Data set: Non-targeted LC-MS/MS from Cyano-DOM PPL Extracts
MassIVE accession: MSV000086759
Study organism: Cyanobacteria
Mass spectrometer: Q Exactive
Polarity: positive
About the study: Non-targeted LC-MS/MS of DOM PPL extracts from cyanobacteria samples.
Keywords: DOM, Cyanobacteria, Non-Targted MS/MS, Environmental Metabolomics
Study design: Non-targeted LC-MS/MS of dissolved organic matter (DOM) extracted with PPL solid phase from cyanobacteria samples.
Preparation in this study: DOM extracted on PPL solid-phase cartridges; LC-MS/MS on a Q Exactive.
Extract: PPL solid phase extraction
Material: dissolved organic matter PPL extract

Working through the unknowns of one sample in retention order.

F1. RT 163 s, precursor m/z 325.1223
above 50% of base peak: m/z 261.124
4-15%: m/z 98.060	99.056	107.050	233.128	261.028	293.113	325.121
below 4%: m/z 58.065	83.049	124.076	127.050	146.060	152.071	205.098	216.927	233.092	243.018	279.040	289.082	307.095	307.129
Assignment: Ion C15H21N2O4S+, likely [M+H]+ of C15H20N2O4S; structure open.
Assigned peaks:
  325.121 C15H21N2O4S+ (precursor)
  261.124 C14H17N2O3+ (loss of CH4OS)
  233.128 C13H17N2O2+ (loss of C2H4O2S)
  107.050 C7H7O+
  99.056 C4H7N2O+
  98.060 C5H8NO+

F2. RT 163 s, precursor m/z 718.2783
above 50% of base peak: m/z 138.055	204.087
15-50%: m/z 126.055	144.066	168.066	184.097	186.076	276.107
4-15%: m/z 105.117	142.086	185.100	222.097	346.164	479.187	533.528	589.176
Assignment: Ion C28H48NO20+, likely [M+H]+ of C28H47NO20; structure open.
Assigned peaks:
  589.176 C25H33O16+
  346.164 C19H24NO5+
  276.107 C11H18NO7+
  222.097 C8H16NO6+
  204.087 C8H14NO5+
  186.076 C8H12NO4+
  184.097 C9H14NO3+
  168.066 C8H10NO3+
  144.066 C6H10NO3+
  142.086 C7H12NO2+
  138.055 C7H8NO2+
  126.055 C6H8NO2+

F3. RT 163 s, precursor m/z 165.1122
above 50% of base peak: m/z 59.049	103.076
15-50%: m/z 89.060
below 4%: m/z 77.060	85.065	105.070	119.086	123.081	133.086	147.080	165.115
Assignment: Likely Triethylene glycol monomethyl ether, COCCOCCOCCO (C7H16O4, [M+H]+).
Chance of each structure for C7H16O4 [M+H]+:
  Triethylene glycol monomethyl ether, COCCOCCOCCO, p=75%
  something else, p=25%
Assigned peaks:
  103.076 C5H11O2+ (loss of C2H6O2)
  89.060 C4H9O2+ (loss of C3H8O2)
  59.049 C3H7O+

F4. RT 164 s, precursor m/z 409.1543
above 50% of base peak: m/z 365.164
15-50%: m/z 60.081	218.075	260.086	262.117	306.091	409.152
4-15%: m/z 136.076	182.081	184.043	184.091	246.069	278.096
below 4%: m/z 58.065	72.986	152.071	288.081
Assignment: Tentative composition C18H25N4O5S+.
Assigned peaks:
  409.152 C18H25N4O5S+ (precursor)
  365.164 C17H25N4O3S+ (loss of CO2)
  306.091 C14H16N3O3S+
  278.096 C13H16N3O2S+
  260.086 C13H14N3OS+
  246.069 C12H12N3OS+
  218.075 C11H12N3S+
  184.091 C8H14N3S+
  184.043 C8H10NO2S+
  182.081 C9H12NO3+
  136.076 C8H10NO+
  60.081 C3H10N+

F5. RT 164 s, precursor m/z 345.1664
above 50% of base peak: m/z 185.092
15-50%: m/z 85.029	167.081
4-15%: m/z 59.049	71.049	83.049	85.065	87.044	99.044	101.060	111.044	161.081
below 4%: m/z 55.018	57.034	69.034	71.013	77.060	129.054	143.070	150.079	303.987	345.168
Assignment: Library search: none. Candidate ion formulas, none certain: C15H25N2O7+ (score 0.63, explains 100%). Top candidate: [M+H]+ of C15H24N2O7. Under C15H25N2O7+: fragment formulas: 185.092 C8H13N2O3+, 167.081 C8H11N2O2+, 161.081 C7H13O4+, 111.044 C6H7O2+, 101.060 C5H9O2+, 99.044 C5H7O2+, 87.044 C4H7O2+, 85.065 C5H9O+, 85.029 C4H5O2+, 83.049 C5H7O+, 71.049 C4H7O+, 59.049 C3H7O+.

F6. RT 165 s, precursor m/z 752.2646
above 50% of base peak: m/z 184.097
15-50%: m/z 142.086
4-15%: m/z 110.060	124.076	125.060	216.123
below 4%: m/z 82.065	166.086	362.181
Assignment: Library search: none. Candidate ion formulas, none certain: C24H50NO25+ (score 0.49, explains 100%); C28H50NO20S+ (score 0.49, explains 100%). By mass alone: 142.086 C7H12NO2+, 124.076 C7H10NO+.

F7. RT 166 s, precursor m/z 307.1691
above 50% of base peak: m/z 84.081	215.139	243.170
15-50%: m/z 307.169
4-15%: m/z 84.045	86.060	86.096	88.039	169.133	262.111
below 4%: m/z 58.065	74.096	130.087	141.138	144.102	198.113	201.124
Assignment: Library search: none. Candidate ion formulas, none certain: C13H27N2O4S+ (score 0.85, explains 100%). Top candidate: [M+H]+ of C13H26N2O4S. Under C13H27N2O4S+: main product ions: 262.111 C11H20NO4S+, 243.170 C12H23N2O3+, 215.139 C10H19N2O3+, 169.133 C9H17N2O+, 88.039 C3H6NO2+, 86.096 C5H12N+, 86.060 C4H8NO+, 84.081 C5H10N+, 84.045 C4H6NO+.

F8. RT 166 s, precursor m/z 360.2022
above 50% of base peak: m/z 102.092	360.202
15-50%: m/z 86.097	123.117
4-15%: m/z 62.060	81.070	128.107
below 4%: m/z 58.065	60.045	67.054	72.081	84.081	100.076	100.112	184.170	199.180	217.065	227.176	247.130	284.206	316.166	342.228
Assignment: Ion C17H30NO7+, likely [M+H]+ of C17H29NO7; structure open.
Chance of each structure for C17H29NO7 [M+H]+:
  CC1(C)CC(OC(=O)CC(CC(=O)O)C(=O)O)CC(C)(C)N1CCO (in silico), p=13%
  something else, p=87%
Assigned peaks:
  360.202 C17H30NO7+ (precursor)
  128.107 C7H14NO+
  123.117 C9H15+
  102.092 C5H12NO+
  86.097 C5H12N+
  81.070 C6H9+
  62.060 C2H8NO+

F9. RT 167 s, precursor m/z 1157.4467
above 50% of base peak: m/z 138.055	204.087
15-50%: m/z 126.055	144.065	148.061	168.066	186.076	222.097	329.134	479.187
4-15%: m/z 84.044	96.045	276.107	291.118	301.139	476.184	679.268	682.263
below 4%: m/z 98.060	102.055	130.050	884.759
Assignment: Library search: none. No formula scored well. By mass alone: 144.065 C6H10NO3+, 126.055 C6H8NO2+, 96.045 C5H6NO+, 84.044 C4H6NO+.

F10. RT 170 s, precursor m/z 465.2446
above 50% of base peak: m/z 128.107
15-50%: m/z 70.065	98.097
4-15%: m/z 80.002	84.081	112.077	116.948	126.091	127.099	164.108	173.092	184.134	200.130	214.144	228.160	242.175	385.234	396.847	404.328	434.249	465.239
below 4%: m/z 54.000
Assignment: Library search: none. Candidate ion formulas, none certain: C20H37N2O10+ (score 0.33, explains 74%); C21H33N6O6+ (score 0.27, explains 74%). By mass alone: 173.092 C7H13N2O3+, 164.108 C10H14NO+, 128.107 C7H14NO+, 98.097 C6H12N+, 84.081 C5H10N+, 70.065 C4H8N+. Commonly read as 70.065 (proline immonium), though other structures fit.

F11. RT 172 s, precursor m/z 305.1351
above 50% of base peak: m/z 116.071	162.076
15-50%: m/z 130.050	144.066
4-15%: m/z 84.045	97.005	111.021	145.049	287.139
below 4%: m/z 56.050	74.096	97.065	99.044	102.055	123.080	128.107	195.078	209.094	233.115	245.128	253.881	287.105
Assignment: Ion C12H21N2O7+, likely [M+H]+ of C12H20N2O7; structure open. Class: Carboxylic acids and derivatives.
Assigned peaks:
  162.076 C6H12NO4+
  145.049 C6H9O4+
  144.066 C6H10NO3+
  130.050 C5H8NO3+
  116.071 C5H10NO2+
  84.045 C4H6NO+

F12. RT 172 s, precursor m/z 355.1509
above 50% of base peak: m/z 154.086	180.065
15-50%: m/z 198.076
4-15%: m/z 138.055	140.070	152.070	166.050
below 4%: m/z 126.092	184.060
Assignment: Ion C16H23N2O7+, likely [M+H]+ of C16H22N2O7; structure open. A better scan would help confirm this.
Assigned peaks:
  198.076 C9H12NO4+
  180.065 C9H10NO3+
  166.050 C8H8NO3+
  154.086 C8H12NO2+
  152.070 C8H10NO2+
  140.070 C7H10NO2+
  138.055 C7H8NO2+

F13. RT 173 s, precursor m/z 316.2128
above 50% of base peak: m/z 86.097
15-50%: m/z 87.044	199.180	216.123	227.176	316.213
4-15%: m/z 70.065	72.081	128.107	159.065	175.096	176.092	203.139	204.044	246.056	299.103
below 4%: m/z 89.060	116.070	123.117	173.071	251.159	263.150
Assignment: Ion C16H30NO5+, likely [M+H]+ of C16H29NO5; structure open. A better scan would help confirm this.
Chance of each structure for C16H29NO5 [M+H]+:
  COC(=O)CCC(=O)OCCN1C(C)(C)CC(O)CC1(C)C, p=40%
  C=C(CC(=O)OC)OOCCN1C(C)(C)CC(O)CC1(C)C, p=5%
  COC(=O)CCC(=O)OCCN1C(C)(C)CCC(O)C1(C)C, p=3%
  something else, p=52%
Assigned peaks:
  316.213 C16H30NO5+ (precursor)
  216.123 C10H18NO4+
  176.092 C7H14NO4+
  175.096 C8H15O4+
  159.065 C7H11O4+
  128.107 C7H14NO+
  87.044 C4H7O2+
  86.097 C5H12N+
  72.081 C4H10N+
  70.065 C4H8N+

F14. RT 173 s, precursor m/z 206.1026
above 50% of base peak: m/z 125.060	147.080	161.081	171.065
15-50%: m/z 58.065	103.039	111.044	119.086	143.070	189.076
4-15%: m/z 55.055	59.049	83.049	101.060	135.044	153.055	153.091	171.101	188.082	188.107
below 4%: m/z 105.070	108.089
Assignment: Ion C8H16NO5+, likely [M+NH4]+ of C8H12O5; structure open.
Assigned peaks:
  189.076 C8H13O5+ (loss of NH3)
  171.065 C8H11O4+ (loss of H2O + NH3)
  161.081 C7H13O4+ (loss of CH3NO)
  153.055 C8H9O3+ (loss of 2 H2O + NH3)
  143.070 C7H11O3+ (loss of CH5NO2)
  135.044 C8H7O2+ (loss of H9NO3)
  125.060 C7H9O2+ (loss of CH7NO3)
  111.044 C6H7O2+ (loss of C2H9NO3)
  103.039 C4H7O3+
  101.060 C5H9O2+
  83.049 C5H7O+
  59.049 C3H7O+
  55.055 C4H7+

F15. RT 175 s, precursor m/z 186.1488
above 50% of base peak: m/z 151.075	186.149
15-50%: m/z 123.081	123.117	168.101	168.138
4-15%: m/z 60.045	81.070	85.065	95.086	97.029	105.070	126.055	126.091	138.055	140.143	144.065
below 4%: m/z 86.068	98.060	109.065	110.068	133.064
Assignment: Ion C10H20NO2+, likely [M+H]+ of C10H19NO2; structure open.
Assigned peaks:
  186.149 C10H20NO2+ (precursor)
  168.138 C10H18NO+ (loss of H2O)
  140.143 C9H18N+ (loss of CH2O2)
  126.091 C7H12NO+ (loss of C3H8O)
  123.117 C9H15+ (loss of CH5NO2)
  123.081 C8H11O+ (loss of C2H9NO)
  109.065 C7H9O+ (loss of C3H11NO)
  105.070 C8H9+ (loss of C2H11NO2)
  98.060 C5H8NO+ (loss of C5H12O)
  97.029 C5H5O2+ (loss of C5H15N)
  95.086 C7H11+ (loss of C3H9NO2)
  85.065 C5H9O+
  81.070 C6H9+
  60.045 C2H6NO+

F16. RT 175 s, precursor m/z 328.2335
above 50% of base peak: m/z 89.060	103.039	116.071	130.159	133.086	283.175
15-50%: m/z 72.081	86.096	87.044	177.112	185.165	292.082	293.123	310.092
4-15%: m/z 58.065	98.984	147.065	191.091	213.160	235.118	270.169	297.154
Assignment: Tentative composition C14H34NO7+. A better scan would help confirm this.
Assigned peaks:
  283.175 C12H27O7+ (loss of C2H7N)
  177.112 C8H17O4+
  147.065 C6H11O4+
  133.086 C6H13O3+
  103.039 C4H7O3+
  89.060 C4H9O2+
  87.044 C4H7O2+

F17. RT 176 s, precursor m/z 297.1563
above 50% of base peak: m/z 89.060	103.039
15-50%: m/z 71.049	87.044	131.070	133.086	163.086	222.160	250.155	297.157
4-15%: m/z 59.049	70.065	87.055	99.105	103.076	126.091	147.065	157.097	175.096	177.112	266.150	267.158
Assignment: Probably not a sample metabolite as such: magnesium adduct ion, MgC15H24NO2Na+.

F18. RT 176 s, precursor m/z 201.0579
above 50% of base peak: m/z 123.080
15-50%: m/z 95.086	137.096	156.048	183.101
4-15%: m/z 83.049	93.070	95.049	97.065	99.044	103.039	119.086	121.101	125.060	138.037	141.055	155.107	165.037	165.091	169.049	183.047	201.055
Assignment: Tentative composition C9H13O3S+.
Assigned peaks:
  183.047 C9H11O2S+ (loss of H2O)
  165.037 C9H9OS+ (loss of 2 H2O)
  141.055 C7H9O3+ (loss of C2H4S)
  137.096 C9H13O+ (loss of O2S)
  125.060 C7H9O2+ (loss of C2H4OS)
  123.080 C8H11O+ (loss of CH2O2S)
  121.101 C9H13+ (loss of SO3)
  119.086 C9H11+ (loss of H2O3S)
  103.039 C4H7O3+ (loss of C5H6S)
  99.044 C5H7O2+
  97.065 C6H9O+
  95.086 C7H11+
  95.049 C6H7O+
  93.070 C7H9+
  83.049 C5H7O+

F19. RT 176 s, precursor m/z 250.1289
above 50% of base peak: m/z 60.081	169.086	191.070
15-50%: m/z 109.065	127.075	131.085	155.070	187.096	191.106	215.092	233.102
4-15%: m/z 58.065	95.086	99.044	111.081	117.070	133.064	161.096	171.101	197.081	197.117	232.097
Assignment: The ion is C10H20NO6+.
Assigned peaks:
  233.102 C10H17O6+ (loss of NH3)
  215.092 C10H15O5+ (loss of H2O + NH3)
  197.081 C10H13O4+ (loss of 2 H2O + NH3)
  187.096 C9H15O4+ (loss of CH5NO2)
  171.101 C9H15O3+ (loss of CH5NO3)
  169.086 C9H13O3+ (loss of CH7NO3)
  155.070 C8H11O3+ (loss of C2H9NO3)
  133.064 C9H9O+
  127.075 C7H11O2+
  117.070 C9H9+
  111.081 C7H11O+
  109.065 C7H9O+
  99.044 C5H7O2+
  95.086 C7H11+

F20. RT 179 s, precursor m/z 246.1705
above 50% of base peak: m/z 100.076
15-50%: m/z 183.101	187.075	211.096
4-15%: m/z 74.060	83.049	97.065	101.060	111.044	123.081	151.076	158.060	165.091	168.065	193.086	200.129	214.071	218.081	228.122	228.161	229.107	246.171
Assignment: The ion is C12H24NO4+. A better scan would help confirm this.
Assigned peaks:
  246.171 C12H24NO4+ (precursor)
  228.161 C12H22NO3+ (loss of H2O)
  200.129 C10H18NO3+ (loss of C2H6O)
  183.101 C10H15O3+ (loss of C2H9NO)
  165.091 C10H13O2+ (loss of C2H11NO2)
  151.076 C9H11O2+ (loss of C3H13NO2)
  123.081 C8H11O+
  111.044 C6H7O2+
  101.060 C5H9O2+
  97.065 C6H9O+
  83.049 C5H7O+

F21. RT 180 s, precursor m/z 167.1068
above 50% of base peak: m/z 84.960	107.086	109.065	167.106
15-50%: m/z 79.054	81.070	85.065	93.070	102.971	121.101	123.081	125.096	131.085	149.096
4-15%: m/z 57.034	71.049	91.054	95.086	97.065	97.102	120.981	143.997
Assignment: Ion C10H15O2+, likely [M+H]+ of C10H14O2; structure open.
Assigned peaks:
  167.106 C10H15O2+ (precursor)
  149.096 C10H13O+ (loss of H2O)
  131.085 C10H11+ (loss of 2 H2O)
  125.096 C8H13O+ (loss of C2H2O)
  123.081 C8H11O+ (loss of C2H4O)
  121.101 C9H13+ (loss of CH2O2)
  109.065 C7H9O+ (loss of C3H6O)
  107.086 C8H11+ (loss of C2H4O2)
  97.102 C7H13+ (loss of C3H2O2)
  97.065 C6H9O+ (loss of C4H6O)
  95.086 C7H11+ (loss of C3H4O2)
  93.070 C7H9+ (loss of C3H6O2)
  91.054 C7H7+ (loss of C3H8O2)
  85.065 C5H9O+ (loss of C5H6O)
  81.070 C6H9+ (loss of C4H6O2)
  79.054 C6H7+ (loss of C4H8O2)
  71.049 C4H7O+ (loss of C6H8O)
  57.034 C3H5O+

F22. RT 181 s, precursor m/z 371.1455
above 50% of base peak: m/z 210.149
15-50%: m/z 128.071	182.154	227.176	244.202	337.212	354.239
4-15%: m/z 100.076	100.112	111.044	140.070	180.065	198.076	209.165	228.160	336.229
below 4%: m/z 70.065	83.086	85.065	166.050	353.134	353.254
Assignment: Tentative composition C16H23N2O8+. A better scan would help confirm this.
Assigned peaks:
  210.149 C12H20NO2+
  209.165 C12H21N2O+
  198.076 C9H12NO4+
  182.154 C11H20NO+
  180.065 C9H10NO3+
  140.070 C7H10NO2+
  128.071 C6H10NO2+
  111.044 C6H7O2+
  100.112 C6H14N+
  100.076 C5H10NO+
